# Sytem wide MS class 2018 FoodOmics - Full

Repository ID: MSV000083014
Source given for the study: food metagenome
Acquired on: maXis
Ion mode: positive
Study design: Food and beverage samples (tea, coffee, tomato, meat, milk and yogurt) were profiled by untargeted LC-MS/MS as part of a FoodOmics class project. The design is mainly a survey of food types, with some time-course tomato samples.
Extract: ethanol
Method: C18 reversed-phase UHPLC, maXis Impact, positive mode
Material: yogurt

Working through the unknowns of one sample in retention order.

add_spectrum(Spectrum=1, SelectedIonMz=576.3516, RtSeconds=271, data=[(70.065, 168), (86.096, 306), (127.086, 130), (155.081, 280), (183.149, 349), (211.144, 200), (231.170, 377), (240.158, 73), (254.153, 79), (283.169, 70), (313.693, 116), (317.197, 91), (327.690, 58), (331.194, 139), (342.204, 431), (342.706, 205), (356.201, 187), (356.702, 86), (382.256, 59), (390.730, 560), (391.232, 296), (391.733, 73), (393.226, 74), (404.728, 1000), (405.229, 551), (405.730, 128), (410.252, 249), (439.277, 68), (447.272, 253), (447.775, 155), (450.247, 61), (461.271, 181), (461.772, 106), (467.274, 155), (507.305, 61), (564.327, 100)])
Best ion formula, uncertain: C28H46N7O6+. The call may need more than this one scan. Estimated probability 0.61.
Peaks:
  467.274 C25H35N6O3+
  461.271 C24H37N4O5+
  450.247 C25H32N5O3+
  393.226 C22H33O6+
  391.232 C20H31N4O4+
  317.197 C17H25N4O2+
  254.153 C17H20NO+
  240.158 C13H22NO3+
  231.170 C11H23N2O3+
  211.144 C11H19N2O2+
  183.149 C10H19N2O+
  155.081 C7H11N2O2+
  127.086 C6H11N2O+
  86.096 C5H12N+
  70.065 C4H8N+

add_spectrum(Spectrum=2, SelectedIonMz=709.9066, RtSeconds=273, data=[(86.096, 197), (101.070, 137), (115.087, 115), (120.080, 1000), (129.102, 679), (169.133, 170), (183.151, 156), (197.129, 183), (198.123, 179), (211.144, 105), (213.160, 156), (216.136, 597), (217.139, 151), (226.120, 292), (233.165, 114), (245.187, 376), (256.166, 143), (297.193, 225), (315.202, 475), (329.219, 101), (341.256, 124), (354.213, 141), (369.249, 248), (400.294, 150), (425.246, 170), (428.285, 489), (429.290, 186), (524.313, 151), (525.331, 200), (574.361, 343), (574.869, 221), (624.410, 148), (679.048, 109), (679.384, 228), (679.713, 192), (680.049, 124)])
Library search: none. No confident formula. Fragments with one fitting formula: 169.133 C9H17N2O+, 129.102 C6H13N2O+, 120.080 C8H10N+, 115.087 C5H11N2O+, 101.070 C4H9N2O+, 86.096 C5H12N+. Commonly read as 120.080 (phenylalanine immonium), 86.096 (leucine or isoleucine immonium), though other structures fit.

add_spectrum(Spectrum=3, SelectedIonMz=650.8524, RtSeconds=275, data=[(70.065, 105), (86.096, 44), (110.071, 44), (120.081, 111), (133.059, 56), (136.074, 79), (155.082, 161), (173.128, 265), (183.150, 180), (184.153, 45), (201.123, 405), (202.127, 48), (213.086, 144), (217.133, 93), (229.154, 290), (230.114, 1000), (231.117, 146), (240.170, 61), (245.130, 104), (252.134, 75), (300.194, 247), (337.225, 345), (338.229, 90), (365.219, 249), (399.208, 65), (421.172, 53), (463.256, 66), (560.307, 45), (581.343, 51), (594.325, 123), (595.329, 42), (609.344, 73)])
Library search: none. No confident formula. Fragments with one fitting formula: 120.081 C8H10N+, 70.065 C4H8N+.

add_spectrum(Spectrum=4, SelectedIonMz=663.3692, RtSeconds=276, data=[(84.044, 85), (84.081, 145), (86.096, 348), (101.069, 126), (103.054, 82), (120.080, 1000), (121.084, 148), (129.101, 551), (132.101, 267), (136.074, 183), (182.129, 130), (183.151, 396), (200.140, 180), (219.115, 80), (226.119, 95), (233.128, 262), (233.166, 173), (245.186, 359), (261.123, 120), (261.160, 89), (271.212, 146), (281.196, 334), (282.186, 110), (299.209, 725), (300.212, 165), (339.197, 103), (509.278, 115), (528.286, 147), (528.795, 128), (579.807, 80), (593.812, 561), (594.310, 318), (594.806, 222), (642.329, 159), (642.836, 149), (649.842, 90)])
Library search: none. No confident formula. Fragments with one fitting formula: 120.080 C8H10N+, 103.054 C8H7+, 101.069 C4H9N2O+, 86.096 C5H12N+, 84.081 C5H10N+, 84.044 C4H6NO+. Commonly read as 120.080 (phenylalanine immonium), 86.096 (leucine or isoleucine immonium), though other structures fit.

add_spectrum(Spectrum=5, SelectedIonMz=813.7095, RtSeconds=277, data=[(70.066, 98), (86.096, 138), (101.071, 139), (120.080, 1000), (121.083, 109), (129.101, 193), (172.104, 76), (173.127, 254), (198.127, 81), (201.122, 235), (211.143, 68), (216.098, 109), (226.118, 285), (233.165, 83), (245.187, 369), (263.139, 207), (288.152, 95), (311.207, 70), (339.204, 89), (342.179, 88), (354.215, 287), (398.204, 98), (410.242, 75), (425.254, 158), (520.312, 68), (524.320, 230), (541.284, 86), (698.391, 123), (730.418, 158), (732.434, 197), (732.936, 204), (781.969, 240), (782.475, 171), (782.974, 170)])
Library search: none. No confident formula. Fragments with one fitting formula: 120.080 C8H10N+, 101.071 C4H9N2O+, 86.096 C5H12N+. Commonly read as 120.080 (phenylalanine immonium), though other structures fit.

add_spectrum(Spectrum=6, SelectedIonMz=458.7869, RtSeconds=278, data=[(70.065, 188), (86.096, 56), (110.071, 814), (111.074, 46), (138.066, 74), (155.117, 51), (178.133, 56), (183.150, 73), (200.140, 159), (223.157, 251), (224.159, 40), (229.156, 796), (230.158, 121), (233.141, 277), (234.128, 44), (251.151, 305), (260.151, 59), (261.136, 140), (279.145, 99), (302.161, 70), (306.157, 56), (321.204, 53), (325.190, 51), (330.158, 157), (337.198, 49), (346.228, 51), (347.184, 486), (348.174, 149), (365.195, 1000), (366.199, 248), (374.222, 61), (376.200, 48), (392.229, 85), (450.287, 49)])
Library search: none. No confident formula. Fragments with one fitting formula: 155.117 C8H15N2O+, 86.096 C5H12N+, 70.065 C4H8N+. Commonly read as 70.065 (proline immonium), though other structures fit.

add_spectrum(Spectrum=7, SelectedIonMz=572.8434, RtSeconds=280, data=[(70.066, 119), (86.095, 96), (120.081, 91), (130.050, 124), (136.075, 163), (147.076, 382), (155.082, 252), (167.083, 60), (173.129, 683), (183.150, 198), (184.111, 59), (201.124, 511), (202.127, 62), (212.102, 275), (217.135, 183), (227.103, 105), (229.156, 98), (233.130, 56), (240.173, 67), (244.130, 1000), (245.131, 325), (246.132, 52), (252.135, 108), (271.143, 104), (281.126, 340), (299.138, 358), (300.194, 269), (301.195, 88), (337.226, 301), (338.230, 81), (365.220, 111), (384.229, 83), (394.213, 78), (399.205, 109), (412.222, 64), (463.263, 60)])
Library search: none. No confident formula. Fragments with one fitting formula: 136.075 C8H10NO+, 130.050 C5H8NO3+, 120.081 C8H10N+, 86.095 C5H12N+, 70.066 C4H8N+. Commonly read as 136.075 (tyrosine immonium), though other structures fit.

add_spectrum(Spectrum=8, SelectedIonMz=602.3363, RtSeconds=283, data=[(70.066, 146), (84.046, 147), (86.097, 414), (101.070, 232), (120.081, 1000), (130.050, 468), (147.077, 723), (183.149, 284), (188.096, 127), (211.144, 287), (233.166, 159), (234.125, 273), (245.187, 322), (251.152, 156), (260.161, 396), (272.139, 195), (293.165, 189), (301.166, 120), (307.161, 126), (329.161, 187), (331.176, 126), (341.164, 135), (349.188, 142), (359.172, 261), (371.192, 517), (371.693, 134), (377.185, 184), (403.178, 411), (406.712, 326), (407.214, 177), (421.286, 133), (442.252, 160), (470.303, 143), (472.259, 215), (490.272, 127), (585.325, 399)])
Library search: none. No confident formula. Fragments with one fitting formula: 130.050 C5H8NO3+, 120.081 C8H10N+, 101.070 C4H9N2O+, 86.097 C5H12N+. Commonly read as 120.081 (phenylalanine immonium), 86.097 (leucine or isoleucine immonium), though other structures fit.

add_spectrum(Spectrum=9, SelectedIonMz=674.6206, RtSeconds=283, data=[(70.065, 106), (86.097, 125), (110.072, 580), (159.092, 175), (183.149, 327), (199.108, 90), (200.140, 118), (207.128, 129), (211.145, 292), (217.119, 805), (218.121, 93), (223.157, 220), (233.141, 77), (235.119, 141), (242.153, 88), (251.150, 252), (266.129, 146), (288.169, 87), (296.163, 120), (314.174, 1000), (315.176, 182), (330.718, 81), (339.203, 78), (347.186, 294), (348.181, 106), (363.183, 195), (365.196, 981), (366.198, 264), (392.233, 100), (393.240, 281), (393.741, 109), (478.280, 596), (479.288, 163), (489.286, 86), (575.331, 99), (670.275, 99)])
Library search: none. No confident formula. Fragments with one fitting formula: 70.065 C4H8N+.

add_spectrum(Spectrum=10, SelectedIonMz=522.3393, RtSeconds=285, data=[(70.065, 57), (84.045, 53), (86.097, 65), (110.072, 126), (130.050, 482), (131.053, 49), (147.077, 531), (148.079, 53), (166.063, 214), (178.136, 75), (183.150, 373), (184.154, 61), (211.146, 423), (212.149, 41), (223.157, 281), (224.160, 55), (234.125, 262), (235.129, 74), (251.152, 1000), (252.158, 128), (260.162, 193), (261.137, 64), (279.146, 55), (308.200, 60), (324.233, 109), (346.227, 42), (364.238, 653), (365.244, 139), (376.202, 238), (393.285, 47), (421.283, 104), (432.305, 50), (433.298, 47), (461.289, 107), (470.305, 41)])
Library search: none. No confident formula. Fragments with one fitting formula: 130.050 C5H8NO3+, 86.097 C5H12N+, 84.045 C4H6NO+, 70.065 C4H8N+.

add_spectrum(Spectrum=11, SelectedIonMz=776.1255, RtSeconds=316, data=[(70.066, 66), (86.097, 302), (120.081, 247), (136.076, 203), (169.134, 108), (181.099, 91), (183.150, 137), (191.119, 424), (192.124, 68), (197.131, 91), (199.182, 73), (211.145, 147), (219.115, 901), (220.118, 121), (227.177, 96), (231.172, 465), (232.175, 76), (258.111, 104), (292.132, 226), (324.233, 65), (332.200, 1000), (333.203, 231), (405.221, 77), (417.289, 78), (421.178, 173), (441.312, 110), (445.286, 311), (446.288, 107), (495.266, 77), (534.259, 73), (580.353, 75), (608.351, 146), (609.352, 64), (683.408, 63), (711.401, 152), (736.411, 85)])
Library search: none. No confident formula. Fragments with one fitting formula: 136.076 C8H10NO+, 120.081 C8H10N+, 86.097 C5H12N+, 70.066 C4H8N+. Commonly read as 136.076 (tyrosine immonium), 120.081 (phenylalanine immonium), 86.097 (leucine or isoleucine immonium), though other structures fit.

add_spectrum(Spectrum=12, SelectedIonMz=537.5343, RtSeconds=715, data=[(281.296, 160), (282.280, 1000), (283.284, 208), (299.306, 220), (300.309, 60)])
Best ion formula, uncertain: C34H69N2O2+. A better scan would help confirm this.

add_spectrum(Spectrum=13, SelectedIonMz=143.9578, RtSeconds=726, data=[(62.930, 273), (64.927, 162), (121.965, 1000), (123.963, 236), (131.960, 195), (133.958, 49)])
Likely inorganic or metal-containing ion. Estimated probability 0.80.

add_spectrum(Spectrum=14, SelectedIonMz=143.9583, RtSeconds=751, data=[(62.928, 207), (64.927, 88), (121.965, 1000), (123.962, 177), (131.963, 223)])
Likely inorganic or metal-containing ion. Estimated probability 0.80.

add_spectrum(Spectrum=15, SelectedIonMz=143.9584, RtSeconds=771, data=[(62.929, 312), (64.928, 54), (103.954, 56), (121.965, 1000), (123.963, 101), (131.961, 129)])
Likely inorganic or metal-containing ion. Estimated probability 0.80.

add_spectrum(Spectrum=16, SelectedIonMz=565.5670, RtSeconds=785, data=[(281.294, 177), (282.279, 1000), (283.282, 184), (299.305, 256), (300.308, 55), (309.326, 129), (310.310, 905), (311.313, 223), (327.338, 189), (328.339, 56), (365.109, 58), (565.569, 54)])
Tentatively N-[2-(hexadecanoylamino)ethyl]octadecanamide, CCCCCCCCCCCCCCCCCC(=O)NCCNC(=O)CCCCCCCCCCCCCCC or a related isomer (C36H72N2O2, [M+H]+). Likely class: Fatty Acyls. Estimated probability 0.63.
Peaks:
  565.569 precursor
  310.310 C20H40NO+
  309.326 C20H41N2+
  299.305 C18H39N2O+
  282.279 C18H36NO+
  281.294 C18H37N2+
Candidates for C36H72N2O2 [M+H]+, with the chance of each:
  0.63 N-[2-(hexadecanoylamino)ethyl]octadecanamide, CCCCCCCCCCCCCCCCCC(=O)NCCNC(=O)CCCCCCCCCCCCCCC
  0.37 not listed
